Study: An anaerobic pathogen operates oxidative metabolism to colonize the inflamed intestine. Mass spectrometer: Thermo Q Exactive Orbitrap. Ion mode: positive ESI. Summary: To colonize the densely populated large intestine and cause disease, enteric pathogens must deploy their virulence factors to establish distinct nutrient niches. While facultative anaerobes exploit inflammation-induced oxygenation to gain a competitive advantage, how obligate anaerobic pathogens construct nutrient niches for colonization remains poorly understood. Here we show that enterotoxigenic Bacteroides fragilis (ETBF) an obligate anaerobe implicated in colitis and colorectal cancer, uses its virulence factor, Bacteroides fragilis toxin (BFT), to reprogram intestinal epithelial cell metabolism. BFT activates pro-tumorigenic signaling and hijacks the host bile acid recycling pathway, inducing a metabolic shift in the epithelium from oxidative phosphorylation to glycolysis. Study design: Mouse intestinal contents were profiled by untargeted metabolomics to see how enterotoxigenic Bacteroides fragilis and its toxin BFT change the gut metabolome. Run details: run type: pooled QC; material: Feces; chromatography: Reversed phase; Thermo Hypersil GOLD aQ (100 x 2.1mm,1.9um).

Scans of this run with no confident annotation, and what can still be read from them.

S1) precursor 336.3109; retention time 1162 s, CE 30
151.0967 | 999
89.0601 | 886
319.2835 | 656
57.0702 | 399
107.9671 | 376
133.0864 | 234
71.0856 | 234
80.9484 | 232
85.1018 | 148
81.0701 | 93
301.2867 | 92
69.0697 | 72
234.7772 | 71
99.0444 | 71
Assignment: Likely Triethylene Glycol Monododecyl Ether, CCCCCCCCCCCCOCCOCCOCCO or a close isomer (C18H38O4, [M+NH4]+). (p = 0.76).
Peaks:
  57.0702 C4H9+
  69.0697 C5H9+
  71.0856 C5H11+
  81.0701 C6H9+
  85.1018 C6H13+
  99.0444 C5H7O2+
  151.0967 C6H15O4+ (C12H27N lost)
Ranked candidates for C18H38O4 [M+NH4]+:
  Triethylene Glycol Monododecyl Ether, CCCCCCCCCCCCOCCOCCOCCO 76%
  2-[2-[2-(10-methylundecoxy)ethoxy]ethoxy]ethanol, CC(C)CCCCCCCCCOCCOCCOCCO 3%
  other 21%

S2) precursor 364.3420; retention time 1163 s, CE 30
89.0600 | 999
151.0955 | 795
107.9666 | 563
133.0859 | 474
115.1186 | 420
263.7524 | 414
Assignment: Best ion formula, uncertain: C20H46NO4+.

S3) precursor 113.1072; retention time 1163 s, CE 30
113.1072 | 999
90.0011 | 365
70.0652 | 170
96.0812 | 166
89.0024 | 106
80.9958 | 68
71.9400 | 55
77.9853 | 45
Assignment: Composition C6H13N2+; not identified further. Another ion of the same compound would help confirm this. The spectrum may be mixed.

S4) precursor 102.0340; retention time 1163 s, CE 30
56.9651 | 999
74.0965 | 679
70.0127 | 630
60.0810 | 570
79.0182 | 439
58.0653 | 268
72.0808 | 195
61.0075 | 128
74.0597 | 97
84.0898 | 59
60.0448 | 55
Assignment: No confident formula. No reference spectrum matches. The spectrum may be mixed.

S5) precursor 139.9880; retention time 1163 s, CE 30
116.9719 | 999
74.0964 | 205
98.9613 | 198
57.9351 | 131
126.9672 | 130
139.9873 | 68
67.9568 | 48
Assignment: Probably not a sample metabolite as such: nickel adduct ion, NiC4H6N2+. (p = 0.60)

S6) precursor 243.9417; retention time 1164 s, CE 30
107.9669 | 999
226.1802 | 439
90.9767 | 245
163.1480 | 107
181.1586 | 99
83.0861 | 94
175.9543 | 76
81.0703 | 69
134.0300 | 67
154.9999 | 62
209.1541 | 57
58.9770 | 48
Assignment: Probably not a sample metabolite as such: salt cluster ion, C2H2NO7Na4+. (p = 0.96)

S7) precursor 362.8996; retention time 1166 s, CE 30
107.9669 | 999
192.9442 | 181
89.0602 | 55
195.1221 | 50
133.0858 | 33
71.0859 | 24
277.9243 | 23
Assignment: Probably not a sample metabolite as such: salt cluster ion, N4O12Na5+. (p = 0.97)

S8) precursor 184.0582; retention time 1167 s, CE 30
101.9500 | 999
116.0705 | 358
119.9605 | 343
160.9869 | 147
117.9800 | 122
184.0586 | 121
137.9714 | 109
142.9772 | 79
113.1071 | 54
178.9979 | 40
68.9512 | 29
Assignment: Reads as inorganic or metal-containing ion. (p = 0.80) The spectrum may be mixed.

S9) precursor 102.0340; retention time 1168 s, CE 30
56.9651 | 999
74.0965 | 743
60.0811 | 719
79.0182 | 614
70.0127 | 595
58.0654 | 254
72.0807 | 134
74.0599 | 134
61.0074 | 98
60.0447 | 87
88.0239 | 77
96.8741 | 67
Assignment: No confident formula. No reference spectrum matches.

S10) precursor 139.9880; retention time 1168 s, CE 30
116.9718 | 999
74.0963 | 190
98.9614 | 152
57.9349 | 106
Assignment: Reads as inorganic or metal-containing ion. (p = 0.80)

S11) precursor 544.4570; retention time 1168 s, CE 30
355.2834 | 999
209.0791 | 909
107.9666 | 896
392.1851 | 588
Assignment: Best ion formula, uncertain: C31H62NO6+.

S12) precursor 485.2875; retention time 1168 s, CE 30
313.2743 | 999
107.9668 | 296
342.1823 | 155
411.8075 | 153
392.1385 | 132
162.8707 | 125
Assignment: A weak lead: LPG 16:0, C22H45O9P, [M+H]+. (p = 0.63).
Peaks:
  313.2743 C19H37O3+ (C3H9O6P lost)

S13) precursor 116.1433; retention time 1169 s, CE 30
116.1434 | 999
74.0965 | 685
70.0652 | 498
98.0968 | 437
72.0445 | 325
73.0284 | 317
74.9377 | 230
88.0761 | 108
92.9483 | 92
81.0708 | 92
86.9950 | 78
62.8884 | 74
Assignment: Best ion formula, uncertain: C7H18N+. The spectrum may be mixed.

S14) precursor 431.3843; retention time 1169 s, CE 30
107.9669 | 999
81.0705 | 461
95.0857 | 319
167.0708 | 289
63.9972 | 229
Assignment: Low-mass fragments fit 167.0708 C9H11O3+, 95.0857 C7H11+. No confident formula. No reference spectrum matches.

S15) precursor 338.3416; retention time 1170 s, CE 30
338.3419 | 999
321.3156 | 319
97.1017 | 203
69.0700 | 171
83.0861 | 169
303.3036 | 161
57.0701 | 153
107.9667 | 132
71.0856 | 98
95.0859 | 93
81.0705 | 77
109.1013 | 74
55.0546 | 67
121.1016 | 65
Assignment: [M+H]+ of FA 22:1 amide, C22H43NO. A better scan would help confirm this. (p = 0.91).
Peaks:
  55.0546 C4H7+
  57.0701 C4H9+
  69.0700 C5H9+
  71.0856 C5H11+
  81.0705 C6H9+
  83.0861 C6H11+
  95.0859 C7H11+
  97.1017 C7H13+
  109.1013 C8H13+
  121.1016 C9H13+
  321.3156 C22H41O+ (NH3 lost)
  338.3419 precursor

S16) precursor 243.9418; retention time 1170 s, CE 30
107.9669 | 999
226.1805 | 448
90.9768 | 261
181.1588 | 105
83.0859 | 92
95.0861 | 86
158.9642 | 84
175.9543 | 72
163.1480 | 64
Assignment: Probably not a sample metabolite as such: salt cluster ion, C2H2NO7Na4+. (p = 0.96)

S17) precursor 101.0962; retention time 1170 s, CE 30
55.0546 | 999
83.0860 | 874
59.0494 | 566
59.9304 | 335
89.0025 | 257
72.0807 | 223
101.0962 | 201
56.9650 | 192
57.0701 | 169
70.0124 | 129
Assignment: Likely formula C6H12O ([M+H]+, ion C6H13O+). (p = 0.90) The spectrum may be mixed.
Peaks:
  55.0546 C4H7+ (C2H6O lost)
  57.0701 C4H9+ (C2H4O lost)
  59.0494 C3H7O+ (C3H6 lost)
  83.0860 C6H11+ (H2O lost)
  101.0962 precursor
Ranked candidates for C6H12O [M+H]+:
  Methyl isobutyl ketone, CC(=O)CC(C)C 34%
  3-Hexen-1-ol, CCC=CCCO 3%
  Ethyl isopropyl ketone, CCC(=O)C(C)C 3%
  other 60%

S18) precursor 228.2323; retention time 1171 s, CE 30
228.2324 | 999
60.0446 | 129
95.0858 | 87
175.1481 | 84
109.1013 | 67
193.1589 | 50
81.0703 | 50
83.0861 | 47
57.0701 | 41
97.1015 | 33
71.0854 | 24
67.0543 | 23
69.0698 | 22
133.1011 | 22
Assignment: Likely formula C14H29NO ([M+H]+, ion C14H30NO+). (p = 0.83).
Peaks:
  57.0701 C4H9+ (C10H21NO lost)
  60.0446 C2H6NO+ (C12H24 lost)
  67.0543 C5H7+ (C9H23NO lost)
  69.0698 C5H9+ (C9H21NO lost)
  71.0854 C5H11+ (C9H19NO lost)
  81.0703 C6H9+ (C8H21NO lost)
  83.0861 C6H11+ (C8H19NO lost)
  95.0858 C7H11+ (C7H19NO lost)
  97.1015 C7H13+ (C7H17NO lost)
  109.1013 C8H13+ (C6H17NO lost)
  228.2324 precursor
Ranked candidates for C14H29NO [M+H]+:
  Tetradecanamide, CCCCCCCCCCCCCC(N)=O 14%
  N-dodecylacetamide, CCCCCCCCCCCCNC(C)=O 7%
  other 79%

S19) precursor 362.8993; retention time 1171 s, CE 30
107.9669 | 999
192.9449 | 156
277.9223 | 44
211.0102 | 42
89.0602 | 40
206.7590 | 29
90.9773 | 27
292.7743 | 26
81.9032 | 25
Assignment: Probably not a sample metabolite as such: salt cluster ion, N4O12Na5+. (p = 0.97)

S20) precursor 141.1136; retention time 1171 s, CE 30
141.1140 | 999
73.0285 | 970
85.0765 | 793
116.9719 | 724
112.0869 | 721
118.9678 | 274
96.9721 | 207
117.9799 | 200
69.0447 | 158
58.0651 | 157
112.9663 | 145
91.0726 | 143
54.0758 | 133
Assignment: Composition C6H13N4+; not identified further. The spectrum may be mixed.

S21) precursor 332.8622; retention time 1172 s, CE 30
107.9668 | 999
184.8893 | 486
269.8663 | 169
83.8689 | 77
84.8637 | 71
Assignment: Reads as inorganic or metal-containing ion. (p = 0.80)

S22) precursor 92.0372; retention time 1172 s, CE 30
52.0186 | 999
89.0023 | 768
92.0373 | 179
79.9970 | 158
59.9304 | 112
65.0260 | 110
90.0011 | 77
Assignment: Mass differences fit HCN to 65.0260. Low-mass fragments fit 52.0186 C3H2N+. No confident formula. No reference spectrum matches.

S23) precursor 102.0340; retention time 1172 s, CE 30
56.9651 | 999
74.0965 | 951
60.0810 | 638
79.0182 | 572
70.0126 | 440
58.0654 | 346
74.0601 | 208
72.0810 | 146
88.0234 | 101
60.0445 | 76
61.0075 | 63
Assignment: No confident formula. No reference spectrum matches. The spectrum may be mixed.

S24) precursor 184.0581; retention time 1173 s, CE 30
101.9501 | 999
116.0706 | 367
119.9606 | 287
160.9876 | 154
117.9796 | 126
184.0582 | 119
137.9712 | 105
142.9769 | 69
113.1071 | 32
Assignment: Reads as inorganic or metal-containing ion. (p = 0.80) The spectrum may be mixed.

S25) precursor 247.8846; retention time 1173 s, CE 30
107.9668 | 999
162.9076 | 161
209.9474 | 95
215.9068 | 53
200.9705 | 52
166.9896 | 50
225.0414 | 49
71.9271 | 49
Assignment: Reads as inorganic or metal-containing ion. A better scan would help confirm this. (p = 0.78)

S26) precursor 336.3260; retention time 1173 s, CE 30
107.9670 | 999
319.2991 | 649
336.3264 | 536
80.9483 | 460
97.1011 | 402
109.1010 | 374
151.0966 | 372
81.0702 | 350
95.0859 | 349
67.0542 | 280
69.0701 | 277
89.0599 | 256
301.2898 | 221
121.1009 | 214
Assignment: Best ion formula, uncertain: C22H42NO+. (p = 0.82).
Peaks:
  67.0542 C5H7+
  69.0701 C5H9+
  81.0702 C6H9+
  95.0859 C7H11+
  97.1011 C7H13+
  109.1010 C8H13+
  121.1009 C9H13+
  301.2898 C22H37+ (H2O + NH3 lost)
  319.2991 C22H39O+ (NH3 lost)
  336.3264 precursor

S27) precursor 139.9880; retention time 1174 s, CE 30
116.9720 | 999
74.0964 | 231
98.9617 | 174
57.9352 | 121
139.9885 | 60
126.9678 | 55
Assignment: Reads as inorganic or metal-containing ion. (p = 0.80)

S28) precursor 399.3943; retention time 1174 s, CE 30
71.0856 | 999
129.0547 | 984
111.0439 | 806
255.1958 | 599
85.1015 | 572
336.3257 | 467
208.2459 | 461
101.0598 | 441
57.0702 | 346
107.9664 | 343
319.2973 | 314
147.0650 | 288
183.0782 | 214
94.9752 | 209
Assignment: Low-mass fragments fit 129.0547 C6H9O3+, 111.0439 C6H7O2+, 101.0598 C5H9O2+, 85.1015 C6H13+, 71.0856 C5H11+, 57.0702 C4H9+. No confident formula. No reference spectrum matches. The spectrum may be mixed.

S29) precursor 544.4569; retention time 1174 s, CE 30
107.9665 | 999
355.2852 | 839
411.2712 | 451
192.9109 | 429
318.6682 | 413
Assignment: Best ion formula, uncertain: C31H62NO6+. Some main peaks are unassigned, so the spectrum may be mixed.
